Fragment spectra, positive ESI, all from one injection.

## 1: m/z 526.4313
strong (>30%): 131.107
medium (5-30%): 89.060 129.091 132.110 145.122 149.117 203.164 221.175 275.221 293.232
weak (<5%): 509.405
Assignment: Ion C27H60NO8+, likely [M+NH4]+ of C27H56O8; structure open. Confidence 0.86. RT = 5.4 min.
Structure candidates for C27H56O8 [M+NH4]+, most likely first: 0.13 OCCCCOCCCCOCCCCOCCCCOCCCCOCCCCOCCCO (in silico); 0.87 not listed

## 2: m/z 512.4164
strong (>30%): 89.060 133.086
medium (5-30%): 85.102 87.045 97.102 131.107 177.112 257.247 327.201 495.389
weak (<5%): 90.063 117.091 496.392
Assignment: Tentatively Dodecylheptaglycol, CCCCCCCCCCCCOCCOCCOCCOCCOCCOCCOCCO or a related isomer (C26H54O8, [M+NH4]+). Class: Organooxygen compounds. Confidence 0.69. RT = 5.4 min.
Structure candidates for C26H54O8 [M+NH4]+, most likely first: 0.69 Dodecylheptaglycol, CCCCCCCCCCCCOCCOCCOCCOCCOCCOCCOCCO; 0.31 not listed

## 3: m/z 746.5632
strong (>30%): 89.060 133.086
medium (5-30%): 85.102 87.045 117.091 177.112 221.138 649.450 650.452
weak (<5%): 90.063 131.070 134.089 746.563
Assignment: Tentatively CCCCCCCCCCCCCOCCOCCOCCOCCOCCOCCOCCOCCOCCOCCOCCOCCO or a related isomer (C37H76O13, [M+NH4]+). Confidence 0.51. RT = 5.5 min.
Structure candidates for C37H76O13 [M+NH4]+, most likely first: 0.37 CCCCCCCCCCCCCOCCOCCOCCOCCOCCOCCOCCOCCOCCOCCOCCOCCO; 0.04 CC(C)CCCCCCCCCCOCCOCCOCCOCCOCCOCCOCCOCCOCCOCCOCCOCCO; 0.59 not listed

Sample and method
Species: Homo sapiens
Instrument: Q Exactive
Preparation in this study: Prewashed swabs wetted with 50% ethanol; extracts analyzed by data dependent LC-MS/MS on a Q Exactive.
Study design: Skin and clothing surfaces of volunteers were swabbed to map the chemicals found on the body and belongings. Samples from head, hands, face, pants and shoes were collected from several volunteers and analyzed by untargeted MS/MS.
Extract: 50% ethanol swab
Material: skin and surface swab
Data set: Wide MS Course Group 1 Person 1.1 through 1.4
